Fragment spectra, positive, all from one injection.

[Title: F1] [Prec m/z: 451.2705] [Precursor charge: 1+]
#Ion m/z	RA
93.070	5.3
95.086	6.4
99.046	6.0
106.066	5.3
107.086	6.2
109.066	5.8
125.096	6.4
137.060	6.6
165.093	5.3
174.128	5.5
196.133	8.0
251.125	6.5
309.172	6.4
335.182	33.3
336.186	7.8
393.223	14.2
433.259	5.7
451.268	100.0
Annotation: Small ions: 174.128 C12H16N+, 125.096 C8H13O+, 107.086 C8H11+, 106.066 C7H8N+, 95.086 C7H11+, 93.070 C7H9+. Formula: undetermined. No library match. Elutes at 219 s.

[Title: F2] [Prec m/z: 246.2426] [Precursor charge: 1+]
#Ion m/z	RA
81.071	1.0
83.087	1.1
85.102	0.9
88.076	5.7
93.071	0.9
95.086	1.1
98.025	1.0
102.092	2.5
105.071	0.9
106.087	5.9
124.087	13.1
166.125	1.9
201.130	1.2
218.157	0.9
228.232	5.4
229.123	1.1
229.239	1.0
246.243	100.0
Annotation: Ion formula C14H32NO2+; adduct and structure open. Elutes at 223 s.
Peak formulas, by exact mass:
- 95.086 = C7H11+
- 228.232 = C14H30NO+
- 246.243 = precursor

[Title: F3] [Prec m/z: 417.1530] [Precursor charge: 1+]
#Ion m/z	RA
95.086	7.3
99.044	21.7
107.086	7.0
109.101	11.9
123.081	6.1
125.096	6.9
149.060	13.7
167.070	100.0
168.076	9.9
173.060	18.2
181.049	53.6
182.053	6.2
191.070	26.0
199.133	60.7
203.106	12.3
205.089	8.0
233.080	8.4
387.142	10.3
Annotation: Ion formula probably C22H25O8+. This scan alone may not settle the call. Elutes at 219 s.
Peak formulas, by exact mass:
- 95.086 = C7H11+
- 99.044 = C5H7O2+
- 107.086 = C8H11+
- 109.101 = C8H13+
- 123.081 = C8H11O+
- 125.096 = C8H13O+
- 149.060 = C9H9O2+
- 167.070 = C9H11O3+
- 173.060 = C11H9O2+
- 181.049 = C9H9O4+
- 191.070 = C11H11O3+
- 199.133 = C11H19O3+
- 203.106 = C13H15O2+
- 233.080 = C13H13O4+
- 387.142 = C21H23O7+

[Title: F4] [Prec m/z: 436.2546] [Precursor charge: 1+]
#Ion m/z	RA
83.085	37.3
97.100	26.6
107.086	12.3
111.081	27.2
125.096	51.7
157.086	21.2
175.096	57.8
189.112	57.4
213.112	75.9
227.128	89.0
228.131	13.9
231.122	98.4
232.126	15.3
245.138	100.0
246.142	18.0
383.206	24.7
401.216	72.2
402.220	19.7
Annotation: Ion formula probably C20H38NO9+. Elutes at 226 s.
Peak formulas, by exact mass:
- 83.085 = C6H11+
- 97.100 = C7H13+
- 107.086 = C8H11+
- 111.081 = C7H11O+
- 125.096 = C8H13O+
- 157.086 = C8H13O3+
- 175.096 = C8H15O4+
- 189.112 = C9H17O4+
- 213.112 = C11H17O4+
- 227.128 = C12H19O4+
- 231.122 = C11H19O5+
- 245.138 = C12H21O5+
- 383.206 = C20H31O7+
- 401.216 = C20H33O8+

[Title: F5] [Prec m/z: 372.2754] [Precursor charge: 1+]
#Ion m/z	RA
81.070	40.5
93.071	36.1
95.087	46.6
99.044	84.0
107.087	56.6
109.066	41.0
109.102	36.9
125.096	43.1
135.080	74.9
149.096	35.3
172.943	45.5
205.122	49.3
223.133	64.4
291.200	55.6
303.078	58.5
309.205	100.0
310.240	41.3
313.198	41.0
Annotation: Small ions: 149.096 C10H13O+, 135.080 C9H11O+, 125.096 C8H13O+, 109.102 C8H13+, 99.044 C5H7O2+, 81.070 C6H9+. Formula candidates: C20H38NO5+ (score 0.10, explains 37%). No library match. Elutes at 221 s.

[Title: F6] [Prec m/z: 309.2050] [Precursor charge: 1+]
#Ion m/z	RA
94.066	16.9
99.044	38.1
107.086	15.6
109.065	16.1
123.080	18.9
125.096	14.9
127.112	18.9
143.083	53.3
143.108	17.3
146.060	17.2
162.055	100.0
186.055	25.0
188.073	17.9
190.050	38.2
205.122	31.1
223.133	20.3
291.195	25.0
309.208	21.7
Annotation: Ion formula C18H29O4+; adduct and structure open. This scan alone may not settle the call. Elutes at 219 s.

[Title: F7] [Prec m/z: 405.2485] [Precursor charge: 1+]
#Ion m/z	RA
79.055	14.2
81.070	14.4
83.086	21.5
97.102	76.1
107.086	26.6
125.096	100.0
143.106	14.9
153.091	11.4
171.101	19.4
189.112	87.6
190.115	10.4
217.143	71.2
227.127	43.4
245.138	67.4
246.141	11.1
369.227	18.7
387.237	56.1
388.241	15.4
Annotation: Ion formula probably C20H37O8+. Elutes at 229 s.
Peak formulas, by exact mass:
- 79.055 = C6H7+
- 81.070 = C6H9+
- 83.086 = C6H11+
- 97.102 = C7H13+
- 107.086 = C8H11+
- 125.096 = C8H13O+
- 143.106 = C8H15O2+
- 153.091 = C9H13O2+
- 171.101 = C9H15O3+
- 189.112 = C9H17O4+
- 217.143 = C11H21O4+
- 227.127 = C12H19O4+
- 245.138 = C12H21O5+
- 369.227 = C20H33O6+
- 387.237 = C20H35O7+

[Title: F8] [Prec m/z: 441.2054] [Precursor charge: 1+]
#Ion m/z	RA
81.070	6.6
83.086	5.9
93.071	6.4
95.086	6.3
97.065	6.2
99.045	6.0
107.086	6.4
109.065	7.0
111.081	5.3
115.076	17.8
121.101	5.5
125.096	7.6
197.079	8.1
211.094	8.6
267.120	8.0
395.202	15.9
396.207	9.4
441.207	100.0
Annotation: Precursor loses CH2O2 to 395.202. Small ions: 125.096 C8H13O+, 121.101 C9H13+, 115.076 C6H11O2+, 111.081 C7H11O+, 109.065 C7H9O+, 107.086 C8H11+, 97.065 C6H9O+, 95.086 C7H11+, 83.086 C6H11+, 81.070 C6H9+. Formula: undetermined. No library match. Elutes at 226 s.

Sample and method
Species named by the depositors: Bike
Mass spectrometer: Q Exactive
Study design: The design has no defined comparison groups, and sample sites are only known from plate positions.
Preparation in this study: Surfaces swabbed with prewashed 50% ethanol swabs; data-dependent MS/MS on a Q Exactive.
Material: swab of bike, helmet or lock surface
Setting: bike and helmet surfaces
Extract: 50% ethanol swab
Data set: Wide MS Course Human Habitat Group 1
